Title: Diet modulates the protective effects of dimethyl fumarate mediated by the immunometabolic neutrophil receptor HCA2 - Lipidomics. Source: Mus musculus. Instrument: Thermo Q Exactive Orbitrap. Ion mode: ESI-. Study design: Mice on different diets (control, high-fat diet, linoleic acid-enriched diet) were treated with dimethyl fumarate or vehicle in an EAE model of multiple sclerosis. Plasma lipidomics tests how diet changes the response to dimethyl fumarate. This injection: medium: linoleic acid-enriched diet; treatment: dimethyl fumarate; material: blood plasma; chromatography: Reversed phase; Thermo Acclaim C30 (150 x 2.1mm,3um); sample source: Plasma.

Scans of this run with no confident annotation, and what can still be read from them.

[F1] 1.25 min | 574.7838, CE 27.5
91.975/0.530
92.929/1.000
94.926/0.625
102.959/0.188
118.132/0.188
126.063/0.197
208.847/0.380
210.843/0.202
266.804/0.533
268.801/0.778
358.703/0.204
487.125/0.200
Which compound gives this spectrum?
Likely inorganic or metal-containing ion. (p = 0.80)

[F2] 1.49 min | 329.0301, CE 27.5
185.973/0.064
187.989/0.050
214.004/0.342
241.060/0.063
255.030/0.050
257.046/0.064 [C14H9O5- (loss of C2O3)]
267.030/0.097
283.025/0.300
285.041/0.091 [C15H9O6- (loss of CO2)]
301.036/1.000 [C15H9O7- (loss of CO)]
311.020/0.779
329.031/0.678 [C16H9O8- (precursor)]
What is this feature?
The ion is C16H9O8-. This scan alone may not settle the call. (p = 0.93)

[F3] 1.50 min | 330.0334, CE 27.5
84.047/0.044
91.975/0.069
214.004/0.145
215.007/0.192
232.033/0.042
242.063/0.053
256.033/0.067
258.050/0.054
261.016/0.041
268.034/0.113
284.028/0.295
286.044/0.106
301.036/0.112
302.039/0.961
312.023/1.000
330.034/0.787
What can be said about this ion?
The ion is C16H9O8-. What was isolated is the M+1 isotope of that ion.

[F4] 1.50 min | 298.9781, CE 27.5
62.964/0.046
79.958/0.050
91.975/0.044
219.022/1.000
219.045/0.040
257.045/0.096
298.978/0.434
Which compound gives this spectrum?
Neutral losses: SO3 to 219.022. Ranked ion formulas (unconfirmed): C12H8ClO5S- (score 0.12, explains 68%). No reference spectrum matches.

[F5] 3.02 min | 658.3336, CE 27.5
89.025/1.000 [C3H5O3-]
91.973/0.685
91.979/0.394
94.012/0.276
111.887/0.287
112.987/0.312 [C2H2NaO4-]
139.012/0.253
Which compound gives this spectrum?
Best ion formula, uncertain: C30H54NNaO11P-. Another ion of the same compound would help confirm this. (p = 0.62)

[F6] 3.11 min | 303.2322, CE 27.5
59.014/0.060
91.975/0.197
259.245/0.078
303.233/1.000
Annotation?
Best ion formula, uncertain: C20H31O2-.

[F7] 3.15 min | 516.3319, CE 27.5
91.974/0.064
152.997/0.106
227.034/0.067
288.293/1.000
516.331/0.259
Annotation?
Ranked ion formulas (unconfirmed): C23H51NO9P- (score 0.19, explains 86%). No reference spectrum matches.

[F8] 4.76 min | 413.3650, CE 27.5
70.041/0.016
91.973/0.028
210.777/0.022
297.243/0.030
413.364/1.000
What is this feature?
Best ion formula, uncertain: C25H49O4-.

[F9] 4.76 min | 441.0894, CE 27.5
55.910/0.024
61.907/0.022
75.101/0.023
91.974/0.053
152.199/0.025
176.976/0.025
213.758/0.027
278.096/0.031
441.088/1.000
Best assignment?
Likely inorganic or metal-containing ion. (p = 0.65)

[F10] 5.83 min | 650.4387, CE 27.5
91.972/0.071
91.978/0.067
99.927/0.143
224.070/0.094 [C7H15NO5P-]
242.081/0.051 [C7H17NO6P-]
283.263/0.083 [C18H35O2-]
348.163/0.042
365.343/1.000 [C24H45O2-]
366.186/0.450
590.417/0.199 [C31H61NO7P- (loss of C2H4O2)]
What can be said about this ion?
Tentatively the lipid LPC 24:1 (C32H64NO7P, [M+HCOO]-). (p = 0.54) The spectrum may be mixed.

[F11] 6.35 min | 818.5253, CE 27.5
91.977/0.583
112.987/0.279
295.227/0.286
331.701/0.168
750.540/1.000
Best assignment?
Best ion formula, uncertain: C40H75F3NO12-. Another ion of the same compound would help confirm this. (p = 0.82)

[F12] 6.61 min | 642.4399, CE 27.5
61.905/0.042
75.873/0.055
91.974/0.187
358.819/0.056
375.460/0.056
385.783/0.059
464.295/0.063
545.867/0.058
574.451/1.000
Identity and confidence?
Ranked ion formulas (unconfirmed): C38H60NO7- (score 0.13, explains 55%). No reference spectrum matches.

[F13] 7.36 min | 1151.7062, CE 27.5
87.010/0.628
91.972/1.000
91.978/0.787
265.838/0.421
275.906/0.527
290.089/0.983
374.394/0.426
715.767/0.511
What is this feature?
Likely formula C57H104N2O21 ([M-H]-, ion C57H103N2O21-). Much of the strong signal is not assigned to this ion.

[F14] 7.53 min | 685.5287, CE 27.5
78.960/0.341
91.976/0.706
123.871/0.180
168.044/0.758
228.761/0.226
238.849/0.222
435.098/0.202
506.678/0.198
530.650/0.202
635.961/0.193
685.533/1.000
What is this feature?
Best ion formula, uncertain: C38H74N2O6P-.

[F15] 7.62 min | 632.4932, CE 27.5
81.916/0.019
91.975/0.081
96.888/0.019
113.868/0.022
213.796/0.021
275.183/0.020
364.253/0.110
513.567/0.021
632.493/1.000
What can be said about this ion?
Ranked ion formulas (unconfirmed): C38H66NO6- (score 0.11, explains 51%). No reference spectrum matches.

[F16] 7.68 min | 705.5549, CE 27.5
78.960/0.227 [O3P-]
91.973/0.452
168.044/1.000 [C4H11NO4P-]
186.020/0.126
249.866/0.117
351.389/0.162
372.770/0.118
508.591/0.134
672.860/0.141
705.554/0.747 [C38H78N2O7P- (precursor)]
What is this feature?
Best ion formula, uncertain: C38H78N2O7P-. Another ion of the same compound would help confirm this. (p = 0.64)

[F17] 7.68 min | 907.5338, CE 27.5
63.091/0.267
88.077/0.271
91.972/0.553
91.977/0.992
166.107/0.278
201.088/0.337
223.001/0.406 [C6H8O7P-]
241.012/1.000 [C6H10O8P-]
281.249/0.600 [C18H33O2-]
289.047/0.323 [C11H14O7P-]
303.232/0.527 [C20H31O2-]
907.534/0.715 [C49H80O13P- (precursor)]
Annotation?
Likely formula C49H81O13P ([M-H]-, ion C49H80O13P-). Likely class: Glycerophospholipids. (p = 0.80)

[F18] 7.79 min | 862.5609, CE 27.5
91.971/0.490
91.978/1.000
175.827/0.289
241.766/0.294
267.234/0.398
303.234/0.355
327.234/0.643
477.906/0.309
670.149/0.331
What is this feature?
Best ion formula, uncertain: C48H81NO10P-. Much of the strong signal is not assigned to this ion.

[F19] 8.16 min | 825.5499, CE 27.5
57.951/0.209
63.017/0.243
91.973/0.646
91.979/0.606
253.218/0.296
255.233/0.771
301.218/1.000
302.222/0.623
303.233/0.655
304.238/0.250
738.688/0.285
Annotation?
Best ion formula, uncertain: C45H79NO10P-. What was isolated is the M+1 isotope of that ion.

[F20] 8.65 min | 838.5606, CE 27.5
65.964/0.196
91.973/0.846
91.980/0.413
168.045/0.339 [C11H6NO-]
241.218/0.599 [C15H29O2-]
269.249/0.259 [C17H33O2-]
329.249/1.000 [C22H33O2-]
613.076/0.291
822.374/0.330
Identity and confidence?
Best ion formula, uncertain: C46H81NO10P-. Likely class: Glycerophospholipids. (p = 0.79)

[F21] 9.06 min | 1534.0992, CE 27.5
126.996/0.173
163.180/0.157
170.127/0.163
198.857/0.171
201.916/0.158
209.063/0.164
232.951/0.160
253.217/0.962 [C16H29O2-]
255.235/0.473 [C16H31O2-]
279.233/1.000 [C18H31O2-]
296.905/0.188 [C2H3O13P2-]
480.310/0.202
742.536/0.304
898.370/0.190
1346.320/0.217
Identity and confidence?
Best ion formula, uncertain: C86H155N2O16P2-. Another ion of the same compound would help confirm this. (p = 0.73)

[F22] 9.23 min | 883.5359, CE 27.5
73.062/0.068
91.974/1.000
152.997/0.145 [C3H6O5P-]
194.981/0.077
241.012/0.182 [C6H10O8P-]
283.265/0.183 [C18H35O2-]
416.889/0.083
537.459/0.089
599.322/0.536 [C27H52O12P-]
635.123/0.085
643.839/0.084
What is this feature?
Likely formula C47H81O13P ([M-H]-, ion C47H80O13P-). Likely class: Glycerophospholipids. (p = 0.72)
